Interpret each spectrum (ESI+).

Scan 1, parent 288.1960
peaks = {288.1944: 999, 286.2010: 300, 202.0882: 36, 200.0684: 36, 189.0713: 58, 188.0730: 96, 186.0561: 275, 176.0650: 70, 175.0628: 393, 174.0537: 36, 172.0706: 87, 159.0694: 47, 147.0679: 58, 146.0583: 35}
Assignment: Ion formula probably C18H26NO2+. This scan alone may not settle the call. RT 4.8 min.

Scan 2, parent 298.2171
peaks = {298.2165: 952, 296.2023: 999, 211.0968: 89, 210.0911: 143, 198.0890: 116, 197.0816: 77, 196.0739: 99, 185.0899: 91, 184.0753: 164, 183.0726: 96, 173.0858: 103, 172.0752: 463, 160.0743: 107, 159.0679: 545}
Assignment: Ion formula probably C20H28NO+. This scan alone may not settle the call. RT 4.8 min.

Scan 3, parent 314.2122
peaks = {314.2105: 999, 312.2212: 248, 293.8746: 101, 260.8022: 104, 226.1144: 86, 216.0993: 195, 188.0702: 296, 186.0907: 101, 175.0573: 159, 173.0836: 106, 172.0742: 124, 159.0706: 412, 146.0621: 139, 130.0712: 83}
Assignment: C20H28NO2+; most likely C20H27NO2 as [M+H]+. No structure assigned. RT 4.8 min.

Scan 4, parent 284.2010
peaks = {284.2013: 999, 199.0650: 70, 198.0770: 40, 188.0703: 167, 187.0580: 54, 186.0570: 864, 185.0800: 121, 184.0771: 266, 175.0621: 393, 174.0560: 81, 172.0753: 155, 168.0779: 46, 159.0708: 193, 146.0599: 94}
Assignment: Reads as calcium adduct ion (CaC13H30N3O+). Estimated probability 0.91. RT 4.8 min.

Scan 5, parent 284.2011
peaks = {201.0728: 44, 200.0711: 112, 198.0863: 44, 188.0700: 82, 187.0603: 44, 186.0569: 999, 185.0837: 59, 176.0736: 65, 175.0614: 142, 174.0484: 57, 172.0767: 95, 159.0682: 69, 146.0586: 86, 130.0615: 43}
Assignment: Reads as calcium adduct ion (CaC13H30N3O+). Estimated probability 0.91. RT 4.8 min.

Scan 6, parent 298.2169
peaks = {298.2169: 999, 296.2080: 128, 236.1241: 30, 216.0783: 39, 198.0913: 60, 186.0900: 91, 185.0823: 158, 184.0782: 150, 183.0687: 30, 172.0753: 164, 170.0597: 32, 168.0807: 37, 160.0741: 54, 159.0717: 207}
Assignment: C20H28NO+; most likely C20H27NO as [M+H]+. No structure assigned. RT 4.9 min.

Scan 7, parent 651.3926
peaks = {399.8070: 64, 323.2632: 58, 240.0976: 72, 213.0719: (64, "C17H9+"), 189.1501: (155, "C10H21O3+"), 172.1416: 89, 171.1385: (999, "C10H19O2+"), 153.1252: 653, 135.1170: (161, "C10H15+"), 129.0535: (77, "C6H9O3+"), 111.1173: (66, "C8H15+"), 98.0670: 68, 79.0564: 70, 71.0527: 58}
Assignment: Tentatively Rha-Rha-C10-C10, CCCCCCCC(CC(=O)O)OC(=O)CC(CCCCCCC)OC1OC(C)C(O)C(O)C1OC1OC(C)C(O)C(O)C1O or a related isomer (C32H58O13, [M+H]+). Estimated probability 0.58. RT 4.9 min.
Possible structures for C32H58O13 [M+H]+ (probability): Rha-Rha-C10-C10, CCCCCCCC(CC(=O)O)OC(=O)CC(CCCCCCC)OC1OC(C)C(O)C(O)C1OC1OC(C)C(O)C(O)C1O 0.58; CCCCCCCC(CC(=O)O)OC(=O)CC(CCCCCCC)OC1OC(C)C(O)C(OC2OC(C)C(O)C(O)C2O)C1O 0.12; something else 0.30

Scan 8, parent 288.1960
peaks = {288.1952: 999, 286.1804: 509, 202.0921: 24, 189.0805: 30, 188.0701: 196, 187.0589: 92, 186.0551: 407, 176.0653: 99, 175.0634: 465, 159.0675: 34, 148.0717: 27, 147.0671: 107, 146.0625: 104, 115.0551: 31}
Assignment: The ion is C18H26NO2+. RT 4.9 min.

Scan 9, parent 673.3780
peaks = {673.3757: (999, "C32H58NaO13+ precursor"), 528.3328: 140, 527.3193: (382, "C26H48NaO9+"), 504.2537: 84, 503.2480: 246, 382.2657: 152, 381.2599: 727, 357.1908: 79, 316.1107: 102, 315.1029: 719, 299.1209: 79, 212.1330: 85, 211.1290: (156, "C10H20NaO3+"), 158.9951: 82}
Assignment: Tentatively Rha-Rha-C10-C10, CCCCCCCC(CC(=O)O)OC(=O)CC(CCCCCCC)OC1OC(C)C(O)C(O)C1OC1OC(C)C(O)C(O)C1O or a related isomer (C32H58O13, [M+Na]+). Estimated probability 0.63. RT 4.9 min.
Possible structures for C32H58O13 [M+Na]+ (probability): Rha-Rha-C10-C10, CCCCCCCC(CC(=O)O)OC(=O)CC(CCCCCCC)OC1OC(C)C(O)C(O)C1OC1OC(C)C(O)C(O)C1O 0.63; CCCCCCCC(CC(=O)O)OC(=O)CC(CCCCCCC)OC1OC(C)C(O)C(OC2OC(C)C(O)C(O)C2O)C1O 0.06; CCCCCCCC(CC(=O)O)OC(=O)CC(CCCCCCC)OC1(OC2OC(C)C(O)C(O)C2O)COC(C)C(O)C1O 0.05; CCCCCC(C)C(CC(=O)O)OC(=O)CC(OC1OC(C)C(O)C(O)C1OC1OC(C)C(O)C(O)C1O)C(C)CCCCC 0.04; something else 0.22

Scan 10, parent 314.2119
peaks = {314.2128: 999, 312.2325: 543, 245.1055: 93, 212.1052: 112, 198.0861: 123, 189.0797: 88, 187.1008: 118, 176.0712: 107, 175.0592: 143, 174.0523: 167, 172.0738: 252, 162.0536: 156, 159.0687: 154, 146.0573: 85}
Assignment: Ion formula probably C20H28NO2+. This scan alone may not settle the call. RT 4.9 min.

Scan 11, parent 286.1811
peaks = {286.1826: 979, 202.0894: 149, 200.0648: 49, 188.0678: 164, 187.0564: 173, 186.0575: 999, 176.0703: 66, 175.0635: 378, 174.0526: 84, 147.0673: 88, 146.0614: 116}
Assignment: Reads as calcium adduct ion (CaC15H29NNa+). Estimated probability 0.79. RT 5.0 min.

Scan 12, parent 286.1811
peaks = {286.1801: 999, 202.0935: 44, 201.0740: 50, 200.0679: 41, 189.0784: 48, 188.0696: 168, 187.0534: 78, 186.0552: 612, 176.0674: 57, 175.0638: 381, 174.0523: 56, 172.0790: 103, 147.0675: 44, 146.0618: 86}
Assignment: Reads as calcium adduct ion (CaC15H29NNa+). Estimated probability 0.79. RT 5.0 min.

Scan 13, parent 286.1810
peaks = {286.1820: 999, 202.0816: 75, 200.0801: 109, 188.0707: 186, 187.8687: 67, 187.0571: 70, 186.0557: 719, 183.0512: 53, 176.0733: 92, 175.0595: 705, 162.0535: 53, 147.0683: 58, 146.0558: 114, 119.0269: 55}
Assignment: Ion formula probably C18H24NO2+. This scan alone may not settle the call. RT 5.1 min.

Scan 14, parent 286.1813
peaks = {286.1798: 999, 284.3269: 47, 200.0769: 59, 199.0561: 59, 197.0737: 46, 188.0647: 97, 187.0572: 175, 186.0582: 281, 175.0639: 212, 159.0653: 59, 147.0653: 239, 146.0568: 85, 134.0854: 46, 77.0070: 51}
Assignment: Ion formula probably C18H24NO2+. This scan alone may not settle the call. RT 5.2 min.

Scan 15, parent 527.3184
peaks = {527.3163: (999, "C26H48NaO9+ precursor"), 524.2853: 67, 382.2708: 184, 381.2592: (726, "C20H38NaO5+"), 358.1973: 208, 357.1903: 657, 320.1025: 99, 319.2933: (96, "C20H40NaO+"), 283.1137: 80, 281.1651: 67, 212.1237: 65, 211.1324: 791, 185.0055: (99, "C5H6NaO6+"), 174.0158: 65}
Assignment: [M+Na]+ of C26H48O9; probably Rha-C10-C10, CCCCCCCC(CC(=O)O)OC(=O)CC(CCCCCCC)OC1OC(C)C(O)C(O)C1O or a near isomer. Estimated probability 0.76. RT 5.2 min.
Possible structures for C26H48O9 [M+Na]+ (probability): Rha-C10-C10, CCCCCCCC(CC(=O)O)OC(=O)CC(CCCCCCC)OC1OC(C)C(O)C(O)C1O 0.76; something else 0.24

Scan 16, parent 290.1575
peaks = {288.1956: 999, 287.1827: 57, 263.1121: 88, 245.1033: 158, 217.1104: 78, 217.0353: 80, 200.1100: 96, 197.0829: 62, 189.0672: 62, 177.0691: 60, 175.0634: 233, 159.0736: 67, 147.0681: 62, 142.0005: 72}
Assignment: Reads as calcium adduct ion (CaC13H29NOCl+). Estimated probability 0.60. RT 5.3 min.

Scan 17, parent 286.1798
peaks = {286.1822: (999, "C18H24NO2+ precursor"), 284.3274: 65, 284.1877: 48, 192.0861: 60, 188.0814: 113, 186.0564: (413, "C11H8NO2+"), 184.0793: 75, 176.0710: (65, "C10H10NO2+"), 175.0639: 350, 174.0581: 79, 147.0648: 69, 146.0470: 46, 145.0473: 63, 120.0166: 52}
Assignment: Ion formula probably C18H24NO2+. Estimated probability 0.51. RT 5.3 min.
Possible structures for C18H23NO2 [M+H]+ (probability): 1-hydroxy-2-(non-1-en-1-yl)quinolin-4-one, CCCCCCCC=Cc1cc(=O)c2ccccc2n1O 0.43; something else 0.57

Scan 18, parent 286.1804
peaks = {286.1794: (999, "C18H24NO2+ precursor"), 226.0860: 104, 216.0878: 80, 207.1406: 74, 203.9058: 91, 201.0668: 88, 188.0704: (129, "C11H10NO2+ (C7H14 lost)"), 186.0551: (524, "C11H8NO2+"), 175.0625: 230, 174.0580: 91, 162.0538: (82, "C9H8NO2+"), 147.0578: 80, 146.0591: (110, "C9H8NO+"), 92.8798: 93}
Assignment: Ion formula probably C18H24NO2+. Estimated probability 0.51. RT 5.3 min.
Possible structures for C18H23NO2 [M+H]+ (probability): 1-hydroxy-2-(non-1-en-1-yl)quinolin-4-one, CCCCCCCC=Cc1cc(=O)c2ccccc2n1O 0.34; 3-(3-cyclohexylpropyl)-4-hydroxy-1H-quinolin-2-one, O=c1[nH]c2ccccc2c(O)c1CCCC1CCCCC1 0.05; 1-hydroxy-2-[(E)-non-2-enyl]quinolin-4-one, CCCCCCC=CCc1cc(=O)c2ccccc2n1O 0.04; something else 0.57

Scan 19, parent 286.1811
peaks = {286.1831: (794, "C18H24NO2+ precursor"), 234.8717: 64, 200.0645: 96, 188.0678: 520, 187.0530: 77, 186.0559: (999, "C11H8NO2+"), 176.0649: 96, 175.0609: 504, 174.0463: 87, 173.0836: 122, 155.0552: 96, 146.0544: 202}
Assignment: C18H24NO2+; most likely C18H23NO2 as [M+H]+. No structure assigned. Likely class: Quinolines and derivatives. This scan alone may not settle the call. Estimated probability 0.83. RT 5.5 min.
Possible structures for C18H23NO2 [M+H]+ (probability): 1-hydroxy-2-(non-1-en-1-yl)quinolin-4-one, CCCCCCCC=Cc1cc(=O)c2ccccc2n1O 0.30; CCCCCCCC=Cc1[nH]c2ccccc2c(=O)c1O (in silico) 0.06; something else 0.64

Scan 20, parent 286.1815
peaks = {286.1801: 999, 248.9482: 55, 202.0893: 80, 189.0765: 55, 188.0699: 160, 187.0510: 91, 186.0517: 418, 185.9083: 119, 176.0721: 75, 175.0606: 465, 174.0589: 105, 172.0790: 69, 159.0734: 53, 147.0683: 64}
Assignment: Reads as calcium adduct ion (CaC15H29NNa+). Estimated probability 0.79. RT 6.0 min.

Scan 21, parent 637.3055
peaks = {637.3138: 115, 582.2365: 178, 581.2394: (999, "C29H43O8P2+ (C4H8 lost)"), 526.1869: 111, 525.1721: 245, 394.0881: 83, 393.0851: (551, "C15H23O8P2+"), 337.0226: 441, 259.1683: (62, "C17H23O2+"), 254.9985: 71, 239.0470: 95, 205.8306: 94, 147.1178: (74, "C11H15+"), 83.0498: (60, "C5H7O+")}
Assignment: Ion formula probably C33H51O8P2+. Estimated probability 0.58. RT 6.2 min.
Possible structures for C33H50O8P2 [M+H]+ (probability): CC(C)(C)c1ccc(OP2(=O)OCC3(CO2)COP(=O)(Oc2ccc(C(C)(C)C)cc2C(C)(C)C)OC3)c(C(C)(C)C)c1 0.47; something else 0.53

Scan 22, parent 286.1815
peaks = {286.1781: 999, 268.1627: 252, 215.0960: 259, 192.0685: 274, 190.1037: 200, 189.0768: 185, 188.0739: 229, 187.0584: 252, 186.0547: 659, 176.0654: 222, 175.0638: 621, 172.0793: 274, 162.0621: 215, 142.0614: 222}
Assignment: Ion formula probably C18H24NO2+. This scan alone may not settle the call. RT 6.4 min.

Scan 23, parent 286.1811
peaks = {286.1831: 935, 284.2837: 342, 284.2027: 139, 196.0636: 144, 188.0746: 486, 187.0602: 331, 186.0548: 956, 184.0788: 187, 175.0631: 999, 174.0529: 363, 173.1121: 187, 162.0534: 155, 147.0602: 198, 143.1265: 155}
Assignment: Ion formula probably C18H24NO2+. RT 6.7 min.

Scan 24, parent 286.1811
peaks = {286.1824: (999, "C18H24NO2+ precursor"), 261.1318: 78, 214.0870: (149, "C13H12NO2+ (C5H12 lost)"), 202.0838: (61, "C12H12NO2+ (C6H12 lost)"), 201.0778: 68, 188.0711: (180, "C11H10NO2+ (C7H14 lost)"), 187.0607: 83, 186.0557: (269, "C11H8NO2+"), 185.0748: 71, 176.0683: 64, 175.0627: 255, 174.0762: 76, 172.0754: (71, "C11H10NO+"), 131.0764: 73}
Assignment: Ion formula probably C18H24NO2+. Estimated probability 0.77. RT 6.7 min.
Possible structures for C18H23NO2 [M+H]+ (probability): 1-hydroxy-2-(non-1-en-1-yl)quinolin-4-one, CCCCCCCC=Cc1cc(=O)c2ccccc2n1O 0.34; 1-hydroxy-2-[(E)-non-2-enyl]quinolin-4-one, CCCCCCC=CCc1cc(=O)c2ccccc2n1O 0.10; methyl 2-heptylquinoline-4-carboxylate, CCCCCCCc1cc(C(=O)OC)c2ccccc2n1 0.05; something else 0.51

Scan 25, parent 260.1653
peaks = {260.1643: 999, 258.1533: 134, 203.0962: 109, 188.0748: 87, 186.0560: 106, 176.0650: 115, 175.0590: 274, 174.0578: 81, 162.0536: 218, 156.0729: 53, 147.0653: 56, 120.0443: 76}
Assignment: C16H22NO2+; most likely C16H21NO2 as [M+H]+. No structure assigned. RT 6.8 min.

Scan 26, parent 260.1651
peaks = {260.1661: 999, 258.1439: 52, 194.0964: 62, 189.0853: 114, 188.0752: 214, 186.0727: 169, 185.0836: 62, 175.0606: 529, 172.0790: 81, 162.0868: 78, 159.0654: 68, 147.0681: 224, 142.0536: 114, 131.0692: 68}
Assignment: Ion formula probably C16H22NO2+. RT 6.8 min.

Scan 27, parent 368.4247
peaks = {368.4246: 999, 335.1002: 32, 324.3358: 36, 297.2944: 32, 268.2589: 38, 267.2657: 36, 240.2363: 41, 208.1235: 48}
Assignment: Ion formula probably C25H54N+. This scan alone may not settle the call. RT 6.9 min.

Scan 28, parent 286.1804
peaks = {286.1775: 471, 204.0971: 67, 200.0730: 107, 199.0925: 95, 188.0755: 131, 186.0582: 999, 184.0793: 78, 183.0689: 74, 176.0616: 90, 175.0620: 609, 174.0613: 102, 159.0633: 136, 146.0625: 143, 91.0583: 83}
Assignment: Ion formula probably C18H24NO2+. This scan alone may not settle the call. Much of the strong signal is not assigned to this ion. RT 6.9 min.

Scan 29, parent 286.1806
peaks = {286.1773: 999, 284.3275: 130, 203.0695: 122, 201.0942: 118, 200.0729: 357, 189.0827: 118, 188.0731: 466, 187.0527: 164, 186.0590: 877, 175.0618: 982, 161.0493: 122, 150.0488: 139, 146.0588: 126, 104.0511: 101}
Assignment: Reads as calcium adduct ion (CaC14H30O3+). Estimated probability 0.54. RT 6.9 min.

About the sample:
Source: Pseudomonas aeruginosa
Instrument: microTOF LC
Study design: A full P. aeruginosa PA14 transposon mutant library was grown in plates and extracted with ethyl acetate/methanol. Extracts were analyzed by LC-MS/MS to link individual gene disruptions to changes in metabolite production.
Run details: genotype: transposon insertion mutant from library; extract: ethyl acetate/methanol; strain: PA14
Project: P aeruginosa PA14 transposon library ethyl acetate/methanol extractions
